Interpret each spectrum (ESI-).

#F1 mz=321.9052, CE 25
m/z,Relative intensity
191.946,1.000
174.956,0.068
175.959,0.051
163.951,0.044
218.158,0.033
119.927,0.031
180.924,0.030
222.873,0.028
Likely inorganic or metal-containing ion. It comes off at 22.8 min.

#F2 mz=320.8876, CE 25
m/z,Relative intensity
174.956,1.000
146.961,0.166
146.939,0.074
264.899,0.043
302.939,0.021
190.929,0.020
Likely inorganic or metal-containing ion. It comes off at 22.9 min.

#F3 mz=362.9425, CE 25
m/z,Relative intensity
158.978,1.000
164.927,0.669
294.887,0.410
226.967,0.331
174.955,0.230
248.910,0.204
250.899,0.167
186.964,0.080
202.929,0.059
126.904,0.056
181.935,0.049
Likely inorganic or metal-containing ion. The spectrum may be mixed. It comes off at 22.8 min.

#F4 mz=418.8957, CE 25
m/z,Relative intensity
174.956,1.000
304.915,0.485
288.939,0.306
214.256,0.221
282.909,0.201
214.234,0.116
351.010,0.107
Likely inorganic or metal-containing ion. It comes off at 22.9 min.

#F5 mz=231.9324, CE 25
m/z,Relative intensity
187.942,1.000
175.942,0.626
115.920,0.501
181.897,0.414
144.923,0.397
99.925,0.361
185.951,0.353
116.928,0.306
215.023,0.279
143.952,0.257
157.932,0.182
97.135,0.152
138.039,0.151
Likely inorganic or metal-containing ion. It comes off at 22.9 min.

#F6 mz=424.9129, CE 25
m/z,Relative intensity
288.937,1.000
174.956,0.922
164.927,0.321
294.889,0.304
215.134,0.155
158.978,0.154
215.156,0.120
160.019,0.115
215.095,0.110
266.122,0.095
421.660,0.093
Likely inorganic or metal-containing ion. It comes off at 22.8 min.

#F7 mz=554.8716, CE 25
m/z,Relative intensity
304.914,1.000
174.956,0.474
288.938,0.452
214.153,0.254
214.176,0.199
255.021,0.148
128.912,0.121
Likely inorganic or metal-containing ion. It comes off at 22.9 min.

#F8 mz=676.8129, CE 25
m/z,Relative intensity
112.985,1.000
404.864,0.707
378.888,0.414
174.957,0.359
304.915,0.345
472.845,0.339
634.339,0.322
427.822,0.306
Likely inorganic or metal-containing ion. It comes off at 22.8 min.

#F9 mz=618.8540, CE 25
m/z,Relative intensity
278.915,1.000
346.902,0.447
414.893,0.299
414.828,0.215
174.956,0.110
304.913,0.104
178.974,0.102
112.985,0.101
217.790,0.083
Likely inorganic or metal-containing ion. It comes off at 22.8 min.

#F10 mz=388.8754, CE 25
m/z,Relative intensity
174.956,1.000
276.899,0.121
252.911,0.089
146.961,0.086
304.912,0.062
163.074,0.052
Likely inorganic or metal-containing ion. It comes off at 22.8 min.

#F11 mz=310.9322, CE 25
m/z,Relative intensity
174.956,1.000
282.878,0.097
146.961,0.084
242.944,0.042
Likely inorganic or metal-containing ion. It comes off at 22.9 min.

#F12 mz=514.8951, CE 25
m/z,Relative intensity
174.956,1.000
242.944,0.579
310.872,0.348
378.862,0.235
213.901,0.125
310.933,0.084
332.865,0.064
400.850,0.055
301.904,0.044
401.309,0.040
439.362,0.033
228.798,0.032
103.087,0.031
Likely inorganic or metal-containing ion. It comes off at 22.9 min.

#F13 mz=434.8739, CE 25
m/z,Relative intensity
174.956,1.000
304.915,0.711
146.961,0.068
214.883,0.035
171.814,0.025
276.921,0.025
Likely inorganic or metal-containing ion. It comes off at 22.8 min.

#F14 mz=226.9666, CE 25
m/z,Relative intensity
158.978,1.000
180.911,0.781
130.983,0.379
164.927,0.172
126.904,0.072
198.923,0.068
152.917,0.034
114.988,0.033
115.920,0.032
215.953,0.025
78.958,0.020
Likely inorganic or metal-containing ion. The spectrum may be mixed. It comes off at 22.8 min.

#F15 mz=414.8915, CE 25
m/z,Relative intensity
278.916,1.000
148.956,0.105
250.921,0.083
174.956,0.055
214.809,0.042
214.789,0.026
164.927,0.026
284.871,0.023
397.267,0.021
Likely inorganic or metal-containing ion. It comes off at 22.8 min.

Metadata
Species: Homo sapiens
Mass spectrometer: ABI Sciex 6600 TripleTOF
Study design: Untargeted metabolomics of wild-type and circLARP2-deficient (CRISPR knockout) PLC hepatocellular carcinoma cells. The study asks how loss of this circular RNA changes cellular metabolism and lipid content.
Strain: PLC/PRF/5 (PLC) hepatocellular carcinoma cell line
Genotype: circLARP2 knockout
Material: Cultured cells
Sample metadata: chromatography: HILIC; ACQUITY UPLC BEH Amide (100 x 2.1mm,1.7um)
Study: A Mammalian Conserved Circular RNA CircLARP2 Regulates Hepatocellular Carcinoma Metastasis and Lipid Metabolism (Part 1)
